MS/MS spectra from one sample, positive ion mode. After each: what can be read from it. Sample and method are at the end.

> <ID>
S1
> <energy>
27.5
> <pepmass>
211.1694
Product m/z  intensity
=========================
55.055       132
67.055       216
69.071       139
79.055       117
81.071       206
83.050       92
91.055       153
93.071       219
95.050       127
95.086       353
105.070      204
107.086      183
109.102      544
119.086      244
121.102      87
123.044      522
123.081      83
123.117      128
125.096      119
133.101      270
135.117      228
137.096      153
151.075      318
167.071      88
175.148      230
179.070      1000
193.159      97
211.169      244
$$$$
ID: Ion C13H23O2+, likely [M+H]+ of C13H22O2; structure open. (p = 0.88).
Annotated peaks: 55.055: C4H7+; 67.055: C5H7+; 69.071: C5H9+; 79.055: C6H7+; 81.071: C6H9+; 83.050: C5H7O+; 91.055: C7H7+; 93.071: C7H9+; 95.050: C6H7O+; 95.086: C7H11+; 105.070: C8H9+; 107.086: C8H11+; 109.102: C8H13+; 121.102: C9H13+ (loss of C4H10O2); 123.081: C8H11O+ (loss of C5H12O); 123.117: C9H15+ (loss of C4H8O2); 125.096: C8H13O+ (loss of C5H10O); 133.101: C10H13+ (loss of C3H10O2); 135.117: C10H15+ (loss of C3H8O2); 137.096: C9H13O+ (loss of C4H10O); 175.148: C13H19+ (loss of 2 H2O); 193.159: C13H21O+ (loss of H2O); 211.169: C13H23O2+ (precursor)

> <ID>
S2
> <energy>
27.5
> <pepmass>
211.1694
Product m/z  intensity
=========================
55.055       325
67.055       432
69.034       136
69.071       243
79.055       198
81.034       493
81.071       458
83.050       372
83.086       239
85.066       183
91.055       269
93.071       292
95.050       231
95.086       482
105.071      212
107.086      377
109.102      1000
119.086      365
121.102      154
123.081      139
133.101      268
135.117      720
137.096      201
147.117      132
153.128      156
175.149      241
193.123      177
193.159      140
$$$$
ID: Ion C13H23O2+, likely [M+H]+ of C13H22O2; structure open. (p = 0.80).
Annotated peaks: 55.055: C4H7+; 67.055: C5H7+; 69.034: C4H5O+; 69.071: C5H9+; 79.055: C6H7+; 81.034: C5H5O+; 81.071: C6H9+; 83.050: C5H7O+; 83.086: C6H11+; 85.066: C5H9O+; 91.055: C7H7+; 93.071: C7H9+; 95.050: C6H7O+; 95.086: C7H11+; 105.071: C8H9+; 107.086: C8H11+; 109.102: C8H13+; 121.102: C9H13+ (loss of C4H10O2); 123.081: C8H11O+ (loss of C5H12O); 133.101: C10H13+ (loss of C3H10O2); 135.117: C10H15+ (loss of C3H8O2); 137.096: C9H13O+ (loss of C4H10O); 147.117: C11H15+ (loss of C2H8O2); 153.128: C10H17O+ (loss of C3H6O); 175.149: C13H19+ (loss of 2 H2O); 193.159: C13H21O+ (loss of H2O)

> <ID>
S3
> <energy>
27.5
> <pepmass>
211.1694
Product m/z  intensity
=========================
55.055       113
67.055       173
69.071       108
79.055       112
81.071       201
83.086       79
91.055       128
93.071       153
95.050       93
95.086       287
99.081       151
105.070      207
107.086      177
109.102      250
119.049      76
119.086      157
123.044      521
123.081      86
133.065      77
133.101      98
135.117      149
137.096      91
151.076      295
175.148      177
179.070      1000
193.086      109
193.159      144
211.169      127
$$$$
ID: Ion C13H23O2+, likely [M+H]+ of C13H22O2; structure open. (p = 0.88).
Annotated peaks: 55.055: C4H7+; 67.055: C5H7+; 69.071: C5H9+; 79.055: C6H7+; 81.071: C6H9+; 83.086: C6H11+; 91.055: C7H7+; 93.071: C7H9+; 95.050: C6H7O+; 95.086: C7H11+; 99.081: C6H11O+; 105.070: C8H9+; 107.086: C8H11+; 109.102: C8H13+; 123.081: C8H11O+ (loss of C5H12O); 133.101: C10H13+ (loss of C3H10O2); 135.117: C10H15+ (loss of C3H8O2); 137.096: C9H13O+ (loss of C4H10O); 175.148: C13H19+ (loss of 2 H2O); 193.159: C13H21O+ (loss of H2O); 211.169: C13H23O2+ (precursor)

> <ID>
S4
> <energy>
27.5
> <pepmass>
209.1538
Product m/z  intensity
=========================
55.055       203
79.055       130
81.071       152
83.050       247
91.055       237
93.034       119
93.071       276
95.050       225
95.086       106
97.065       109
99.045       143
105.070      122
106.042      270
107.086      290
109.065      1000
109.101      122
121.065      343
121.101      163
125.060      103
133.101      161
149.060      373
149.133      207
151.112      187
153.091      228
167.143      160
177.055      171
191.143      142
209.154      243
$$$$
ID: Ion C13H21O2+, likely [M+H]+ of C13H20O2; structure open. (p = 0.71).
Annotated peaks: 55.055: C4H7+; 79.055: C6H7+; 81.071: C6H9+; 83.050: C5H7O+; 91.055: C7H7+; 93.034: C6H5O+; 93.071: C7H9+; 95.050: C6H7O+; 95.086: C7H11+; 97.065: C6H9O+; 99.045: C5H7O2+; 105.070: C8H9+; 106.042: C7H6O+•; 107.086: C8H11+; 109.065: C7H9O+; 109.101: C8H13+; 121.065: C8H9O+ (loss of C5H12O); 121.101: C9H13+ (loss of C4H8O2); 125.060: C7H9O2+ (loss of C6H12); 133.101: C10H13+ (loss of C3H8O2); 149.133: C11H17+ (loss of C2H4O2); 151.112: C10H15O+ (loss of C3H6O); 153.091: C9H13O2+ (loss of C4H8); 167.143: C11H19O+ (loss of C2H2O); 191.143: C13H19O+ (loss of H2O); 209.154: C13H21O2+ (precursor)

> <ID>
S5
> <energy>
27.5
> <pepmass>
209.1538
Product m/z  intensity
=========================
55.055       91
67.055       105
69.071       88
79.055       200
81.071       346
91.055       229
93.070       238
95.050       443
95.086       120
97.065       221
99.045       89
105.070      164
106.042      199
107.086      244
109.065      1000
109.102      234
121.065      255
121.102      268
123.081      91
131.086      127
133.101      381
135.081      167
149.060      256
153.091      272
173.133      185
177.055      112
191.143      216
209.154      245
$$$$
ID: Best ion formula, uncertain: C13H21O2+. The call may need more than this one scan. (p = 0.74).
Annotated peaks: 55.055: C4H7+; 67.055: C5H7+; 69.071: C5H9+; 79.055: C6H7+; 81.071: C6H9+; 91.055: C7H7+; 93.070: C7H9+; 95.050: C6H7O+; 95.086: C7H11+; 97.065: C6H9O+; 99.045: C5H7O2+; 105.070: C8H9+; 106.042: C7H6O+•; 107.086: C8H11+; 109.065: C7H9O+; 109.102: C8H13+; 121.065: C8H9O+ (loss of C5H12O); 121.102: C9H13+ (loss of C4H8O2); 123.081: C8H11O+ (loss of C5H10O); 131.086: C10H11+ (loss of C3H10O2); 133.101: C10H13+ (loss of C3H8O2); 135.081: C9H11O+ (loss of C4H10O); 153.091: C9H13O2+ (loss of C4H8); 173.133: C13H17+ (loss of 2 H2O); 191.143: C13H19O+ (loss of H2O); 209.154: C13H21O2+ (precursor)

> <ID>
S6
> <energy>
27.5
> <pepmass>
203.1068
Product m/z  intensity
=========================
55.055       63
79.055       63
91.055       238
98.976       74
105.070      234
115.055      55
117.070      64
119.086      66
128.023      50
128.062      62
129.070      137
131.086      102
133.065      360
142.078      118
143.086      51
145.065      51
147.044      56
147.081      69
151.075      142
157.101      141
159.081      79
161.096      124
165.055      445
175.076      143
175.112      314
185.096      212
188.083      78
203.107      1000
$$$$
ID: Composition C13H15O2+; not identified further. (p = 1.00).
Annotated peaks: 55.055: C4H7+; 79.055: C6H7+; 91.055: C7H7+; 105.070: C8H9+ (loss of C5H6O2); 115.055: C9H7+ (loss of C4H8O2); 117.070: C9H9+ (loss of C4H6O2); 119.086: C9H11+ (loss of C4H4O2); 128.062: C10H8+•; 129.070: C10H9+ (loss of C3H6O2); 131.086: C10H11+ (loss of C3H4O2); 133.065: C9H9O+ (loss of C4H6O); 142.078: C11H10+•; 143.086: C11H11+ (loss of C2H4O2); 145.065: C10H9O+ (loss of C3H6O); 147.044: C9H7O2+ (loss of C4H8); 147.081: C10H11O+ (loss of C3H4O); 151.075: C9H11O2+ (loss of C4H4); 157.101: C12H13+ (loss of CH2O2); 159.081: C11H11O+ (loss of C2H4O); 161.096: C11H13O+ (loss of C2H2O); 175.076: C11H11O2+ (loss of C2H4); 175.112: C12H15O+ (loss of CO); 185.096: C13H13O+ (loss of H2O); 188.083: C12H12O2+•; 203.107: C13H15O2+ (precursor)

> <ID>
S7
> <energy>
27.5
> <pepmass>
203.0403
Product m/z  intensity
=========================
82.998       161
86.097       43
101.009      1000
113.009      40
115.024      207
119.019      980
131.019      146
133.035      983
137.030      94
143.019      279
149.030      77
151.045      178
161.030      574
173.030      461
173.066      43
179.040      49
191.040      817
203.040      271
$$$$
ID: Mass differences fit CH2O to 173.030, C2H2O to 161.030, C2H4O2 to 143.019. No formula scored well. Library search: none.

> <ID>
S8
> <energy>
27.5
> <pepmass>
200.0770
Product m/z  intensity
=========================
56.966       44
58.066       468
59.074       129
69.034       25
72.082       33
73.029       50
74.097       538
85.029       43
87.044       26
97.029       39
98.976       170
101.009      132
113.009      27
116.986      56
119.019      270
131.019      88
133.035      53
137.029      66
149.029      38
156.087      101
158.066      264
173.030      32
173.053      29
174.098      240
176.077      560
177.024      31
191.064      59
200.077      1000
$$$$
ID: Mass differences fit C2H2O to 158.066, CO2 to 156.087. No formula scored well. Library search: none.

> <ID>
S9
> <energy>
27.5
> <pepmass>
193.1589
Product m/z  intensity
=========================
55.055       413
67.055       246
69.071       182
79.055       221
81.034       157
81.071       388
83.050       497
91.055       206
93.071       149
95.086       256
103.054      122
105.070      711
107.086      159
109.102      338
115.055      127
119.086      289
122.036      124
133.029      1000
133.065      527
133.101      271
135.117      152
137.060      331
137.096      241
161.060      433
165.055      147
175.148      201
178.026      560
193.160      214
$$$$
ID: Composition C13H21O+; not identified further. (p = 1.00).
Annotated peaks: 55.055: C4H7+; 67.055: C5H7+; 69.071: C5H9+; 79.055: C6H7+; 81.034: C5H5O+; 81.071: C6H9+; 83.050: C5H7O+; 91.055: C7H7+; 93.071: C7H9+; 95.086: C7H11+ (loss of C6H10O); 103.054: C8H7+ (loss of C5H14O); 105.070: C8H9+ (loss of C5H12O); 107.086: C8H11+ (loss of C5H10O); 109.102: C8H13+ (loss of C5H8O); 119.086: C9H11+ (loss of C4H10O); 133.101: C10H13+ (loss of C3H8O); 135.117: C10H15+ (loss of C3H6O); 137.096: C9H13O+ (loss of C4H8); 175.148: C13H19+ (loss of H2O); 193.160: C13H21O+ (precursor)
Chance of each structure for C13H20O [M+H]+: pseudoionone, CC(=O)C=CC=C(C)CCC=C(C)C 7%; Ionone, CC(=O)C=CC1C(C)=CCCC1(C)C 4%; something else 89%

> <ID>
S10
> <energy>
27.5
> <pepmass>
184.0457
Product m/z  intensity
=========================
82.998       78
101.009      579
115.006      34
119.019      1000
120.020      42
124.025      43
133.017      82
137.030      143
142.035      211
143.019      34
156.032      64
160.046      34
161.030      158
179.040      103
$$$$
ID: Reads as magnesium adduct ion (MgC6H10NO4+). (p = 0.63).

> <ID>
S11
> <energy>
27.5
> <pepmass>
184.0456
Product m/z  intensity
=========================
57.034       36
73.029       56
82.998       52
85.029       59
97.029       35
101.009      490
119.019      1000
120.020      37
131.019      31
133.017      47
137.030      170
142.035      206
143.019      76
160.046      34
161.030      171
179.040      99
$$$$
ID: Mass differences fit C2H2O to 142.035. No formula scored well. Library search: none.

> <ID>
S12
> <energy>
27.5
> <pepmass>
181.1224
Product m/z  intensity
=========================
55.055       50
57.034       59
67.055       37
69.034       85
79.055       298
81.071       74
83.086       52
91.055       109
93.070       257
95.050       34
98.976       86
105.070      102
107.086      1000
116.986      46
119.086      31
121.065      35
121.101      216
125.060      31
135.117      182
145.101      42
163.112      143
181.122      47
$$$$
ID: Ion C11H17O2+, likely [M+H]+ of C11H16O2; structure open. (p = 0.87).
Annotated peaks: 55.055: C4H7+; 57.034: C3H5O+; 69.034: C4H5O+; 79.055: C6H7+; 81.071: C6H9+; 83.086: C6H11+ (loss of C5H6O2); 91.055: C7H7+ (loss of C4H10O2); 93.070: C7H9+ (loss of C4H8O2); 105.070: C8H9+ (loss of C3H8O2); 107.086: C8H11+ (loss of C3H6O2); 121.101: C9H13+ (loss of C2H4O2); 135.117: C10H15+ (loss of CH2O2); 145.101: C11H13+ (loss of 2 H2O); 163.112: C11H15O+ (loss of H2O); 181.122: C11H17O2+ (precursor)

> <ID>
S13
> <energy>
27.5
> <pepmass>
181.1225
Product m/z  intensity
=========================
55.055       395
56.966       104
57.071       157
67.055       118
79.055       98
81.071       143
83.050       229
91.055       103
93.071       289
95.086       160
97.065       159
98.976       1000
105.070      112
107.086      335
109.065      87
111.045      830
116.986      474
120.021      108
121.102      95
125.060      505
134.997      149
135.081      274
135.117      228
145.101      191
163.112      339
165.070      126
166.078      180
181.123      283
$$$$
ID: Ion C11H17O2+, likely [M+H]+ of C11H16O2; structure open. (p = 0.73).
Annotated peaks: 55.055: C4H7+; 57.071: C4H9+; 67.055: C5H7+; 79.055: C6H7+; 81.071: C6H9+; 83.050: C5H7O+ (loss of C6H10O); 91.055: C7H7+ (loss of C4H10O2); 93.071: C7H9+ (loss of C4H8O2); 95.086: C7H11+ (loss of C4H6O2); 97.065: C6H9O+ (loss of C5H8O); 105.070: C8H9+ (loss of C3H8O2); 107.086: C8H11+ (loss of C3H6O2); 109.065: C7H9O+ (loss of C4H8O); 111.045: C6H7O2+ (loss of C5H10); 121.102: C9H13+ (loss of C2H4O2); 125.060: C7H9O2+ (loss of C4H8); 135.081: C9H11O+ (loss of C2H6O); 135.117: C10H15+ (loss of CH2O2); 145.101: C11H13+ (loss of 2 H2O); 163.112: C11H15O+ (loss of H2O); 181.123: C11H17O2+ (precursor)
Chance of each structure for C11H16O2 [M+H]+: Dihydroactinidiolide, CC1(C)CCCC2(C)OC(=O)C=C12 9%; 4-(4-methylpent-3-enyl)-2,3-dihydropyran-6-one, CC(C)=CCCC1=CC(=O)OCC1 7%; 3-hexyl-5-methylidenefuran-2-one, C=C1C=C(CCCCCC)C(=O)O1 5%; something else 79%

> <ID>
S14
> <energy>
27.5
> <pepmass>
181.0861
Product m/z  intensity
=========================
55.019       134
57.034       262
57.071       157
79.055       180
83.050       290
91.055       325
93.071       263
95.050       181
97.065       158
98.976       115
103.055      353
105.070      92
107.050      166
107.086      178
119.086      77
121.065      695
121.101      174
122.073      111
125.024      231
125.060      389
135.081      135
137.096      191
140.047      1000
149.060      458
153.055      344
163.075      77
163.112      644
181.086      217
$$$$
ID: Ion C10H13O3+, likely [M+H]+ of C10H12O3; structure open. (p = 0.84).
Annotated peaks: 55.019: C3H3O+; 57.034: C3H5O+; 57.071: C4H9+; 79.055: C6H7+; 83.050: C5H7O+ (loss of C5H6O2); 91.055: C7H7+ (loss of C3H6O3); 93.071: C7H9+ (loss of C3H4O3); 95.050: C6H7O+ (loss of C4H6O2); 97.065: C6H9O+ (loss of C4H4O2); 103.055: C8H7+ (loss of C2H6O3); 105.070: C8H9+ (loss of C2H4O3); 107.050: C7H7O+ (loss of C3H6O2); 107.086: C8H11+ (loss of C2H2O3); 119.086: C9H11+ (loss of CH2O3); 121.065: C8H9O+ (loss of C2H4O2); 122.073: C8H10O+•; 125.024: C6H5O3+ (loss of C4H8); 125.060: C7H9O2+ (loss of C3H4O); 135.081: C9H11O+ (loss of CH2O2); 137.096: C9H13O+ (loss of CO2); 140.047: C7H8O3+•; 149.060: C9H9O2+ (loss of CH4O); 153.055: C8H9O3+ (loss of C2H4); 163.075: C10H11O2+ (loss of H2O); 181.086: C10H13O3+ (precursor)

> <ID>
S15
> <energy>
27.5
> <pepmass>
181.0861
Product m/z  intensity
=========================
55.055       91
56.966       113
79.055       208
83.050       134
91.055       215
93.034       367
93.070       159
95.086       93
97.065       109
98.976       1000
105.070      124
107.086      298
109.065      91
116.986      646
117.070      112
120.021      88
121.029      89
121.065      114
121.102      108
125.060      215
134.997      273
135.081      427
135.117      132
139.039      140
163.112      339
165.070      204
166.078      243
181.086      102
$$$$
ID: Composition C10H13O3+; not identified further.

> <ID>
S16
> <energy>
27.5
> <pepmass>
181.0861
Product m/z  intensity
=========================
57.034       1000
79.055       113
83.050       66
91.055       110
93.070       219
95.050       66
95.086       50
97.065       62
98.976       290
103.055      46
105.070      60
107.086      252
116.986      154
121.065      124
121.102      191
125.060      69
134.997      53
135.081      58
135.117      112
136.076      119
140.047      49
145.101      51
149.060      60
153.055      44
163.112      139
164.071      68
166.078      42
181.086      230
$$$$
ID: Ion C10H13O3+, likely [M+H]+ of C10H12O3; structure open. (p = 0.76).
Annotated peaks: 57.034: C3H5O+; 79.055: C6H7+; 83.050: C5H7O+ (loss of C5H6O2); 91.055: C7H7+ (loss of C3H6O3); 93.070: C7H9+ (loss of C3H4O3); 95.050: C6H7O+ (loss of C4H6O2); 95.086: C7H11+ (loss of C3H2O3); 97.065: C6H9O+ (loss of C4H4O2); 103.055: C8H7+ (loss of C2H6O3); 105.070: C8H9+ (loss of C2H4O3); 107.086: C8H11+ (loss of C2H2O3); 121.065: C8H9O+ (loss of C2H4O2); 125.060: C7H9O2+ (loss of C3H4O); 135.081: C9H11O+ (loss of CH2O2); 149.060: C9H9O2+ (loss of CH4O); 153.055: C8H9O3+ (loss of C2H4); 181.086: C10H13O3+ (precursor)
Chance of each structure for C10H12O3 [M+H]+: CCC(=O)c1ccc(O)c(OC)c1 26%; something else 74%

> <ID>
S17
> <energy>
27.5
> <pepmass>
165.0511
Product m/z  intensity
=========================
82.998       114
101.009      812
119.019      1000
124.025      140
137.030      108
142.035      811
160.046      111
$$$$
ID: Reads as magnesium adduct ion (MgC6H9N2O2+). (p = 0.65).

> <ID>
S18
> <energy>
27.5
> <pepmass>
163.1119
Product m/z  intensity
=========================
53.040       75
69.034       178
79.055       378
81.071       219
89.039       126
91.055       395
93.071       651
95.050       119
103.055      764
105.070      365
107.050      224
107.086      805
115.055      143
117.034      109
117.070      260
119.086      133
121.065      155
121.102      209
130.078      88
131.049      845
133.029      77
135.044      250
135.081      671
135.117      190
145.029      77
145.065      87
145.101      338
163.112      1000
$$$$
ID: Composition C11H15O+; not identified further. (p = 1.00).
Annotated peaks: 53.040: C4H5+; 69.034: C4H5O+ (loss of C7H10); 79.055: C6H7+ (loss of C5H8O); 81.071: C6H9+ (loss of C5H6O); 89.039: C7H5+ (loss of C4H10O); 91.055: C7H7+ (loss of C4H8O); 93.071: C7H9+ (loss of C4H6O); 95.050: C6H7O+ (loss of C5H8); 103.055: C8H7+ (loss of C3H8O); 105.070: C8H9+ (loss of C3H6O); 107.050: C7H7O+ (loss of C4H8); 107.086: C8H11+ (loss of C3H4O); 115.055: C9H7+ (loss of C2H8O); 117.070: C9H9+ (loss of C2H6O); 119.086: C9H11+ (loss of C2H4O); 121.065: C8H9O+ (loss of C3H6); 121.102: C9H13+ (loss of C2H2O); 130.078: C10H10+•; 135.081: C9H11O+ (loss of C2H4); 135.117: C10H15+ (loss of CO); 145.101: C11H13+ (loss of H2O); 163.112: C11H15O+ (precursor)
Chance of each structure for C11H16O2 [M+H-H2O]+: Dihydroactinidiolide, CC1(C)CCCC2(C)OC(=O)C=C12 4%; 3-hydroxy-3,7-dimethyl-2,3a,4,7a-tetrahydro-1H-inden-5-one, CC1=CC(=O)CC2C1CCC2(C)O 4%; CCC(O)C=CC=CC=CC(C)=O (in silico) 3%; something else 89%

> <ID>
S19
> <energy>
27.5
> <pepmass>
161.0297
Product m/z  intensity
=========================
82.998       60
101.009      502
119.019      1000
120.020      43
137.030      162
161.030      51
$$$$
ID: Reads as magnesium adduct ion (MgC4H9O5+). (p = 0.83).

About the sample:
Organism listed for the study: Helianthus annuus
Mass spectrometer: Q Exactive
Dataset: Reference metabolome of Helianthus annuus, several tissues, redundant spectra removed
